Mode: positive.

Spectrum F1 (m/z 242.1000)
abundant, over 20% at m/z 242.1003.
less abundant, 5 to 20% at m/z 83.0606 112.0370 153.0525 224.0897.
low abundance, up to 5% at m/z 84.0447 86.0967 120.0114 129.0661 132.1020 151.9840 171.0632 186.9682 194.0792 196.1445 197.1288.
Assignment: Likely pantothenic acid, CC(C)(CO)C(O)C(=O)NCCC(=O)O (C9H17NO5, [M+Na]+). Class: Organooxygen compounds. Confidence 0.88. RT = 0.5 min.
Annotated peaks: m/z 84.0447 C4H6NO+ (loss of C5H11NaO4) | m/z 86.0967 C5H12N+ (loss of C4H5NaO5) | m/z 112.0370 C3H7NNaO2+ (loss of C6H10O3) | m/z 132.1020 C6H14NO2+ (loss of C3H3NaO3) | m/z 153.0525 C6H10NaO3+ (loss of C3H7NO2) | m/z 171.0632 C6H12NaO4+ (loss of C3H5NO) | m/z 194.0792 C8H13NNaO3+ (loss of CH4O2) | m/z 224.0897 C9H15NNaO4+ (loss of H2O) | m/z 242.1003 C9H17NNaO5+ precursor
Possible structures for C9H17NO5 [M+Na]+ (probability): 0.88 pantothenic acid, CC(C)(CO)C(O)C(=O)NCCC(=O)O | 0.12 not listed

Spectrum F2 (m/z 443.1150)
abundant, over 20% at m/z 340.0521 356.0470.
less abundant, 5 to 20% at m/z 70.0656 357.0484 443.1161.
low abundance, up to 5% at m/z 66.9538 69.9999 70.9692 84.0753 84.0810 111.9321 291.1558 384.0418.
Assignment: Best ion formula, uncertain: C21H21Cl2N6O+. Confidence 0.64. RT = 0.5 min.
Annotated peaks: m/z 70.0656 C4H8N+ | m/z 340.0521 C19H14Cl2N2+• | m/z 356.0470 C17H12Cl2N5+ (loss of C4H9NO) | m/z 384.0418 C18H12Cl2N5O+ (loss of C3H9N) | m/z 443.1161 C21H21Cl2N6O+ precursor
Possible structures for C21H20Cl2N6O [M+H]+ (probability): 0.14 N#Cc1cnc2cnc(NCCN3CCOCC3)cc2c1Nc1ccc(Cl)c(Cl)c1 | 0.13 N#Cc1cnc2cnc(NCCN3CCOCC3)cc2c1Nc1cc(Cl)cc(Cl)c1 | 0.73 not listed

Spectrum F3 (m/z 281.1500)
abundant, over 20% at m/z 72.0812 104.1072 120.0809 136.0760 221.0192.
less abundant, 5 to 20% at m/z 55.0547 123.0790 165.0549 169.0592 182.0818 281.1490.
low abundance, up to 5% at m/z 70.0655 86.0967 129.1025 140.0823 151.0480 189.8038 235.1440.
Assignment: Likely Val-Tyr, CC(C)C(N)C(=O)NC(Cc1ccc(O)cc1)C(=O)O or a close isomer (C14H20N2O4, [M+H]+). Class: Carboxylic acids and derivatives. Confidence 0.84. RT = 0.6 min.
Annotated peaks: m/z 55.0547 C4H7+ | m/z 70.0655 C4H8N+ | m/z 72.0812 C4H10N+ | m/z 104.1072 C5H14NO+ (loss of C9H7NO3) | m/z 120.0809 C8H10N+ (loss of C6H11NO4) | m/z 136.0760 C8H10NO+ (loss of C6H11NO3) | m/z 165.0549 C9H9O3+ (loss of C5H12N2O) | m/z 182.0818 C9H12NO3+ (loss of C5H9NO) | m/z 281.1490 C14H21N2O4+ precursor
Possible structures for C14H20N2O4 [M+H]+ (probability): 0.84 Val-Tyr, CC(C)C(N)C(=O)NC(Cc1ccc(O)cc1)C(=O)O | 0.16 not listed

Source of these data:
Source: Mus musculus
Instrument: Q Exactive
Study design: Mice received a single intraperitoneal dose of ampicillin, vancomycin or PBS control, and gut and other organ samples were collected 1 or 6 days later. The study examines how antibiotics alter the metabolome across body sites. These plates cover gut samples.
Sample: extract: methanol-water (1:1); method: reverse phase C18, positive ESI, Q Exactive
Study: ABX 3D Mouse Plates 1-16
Repository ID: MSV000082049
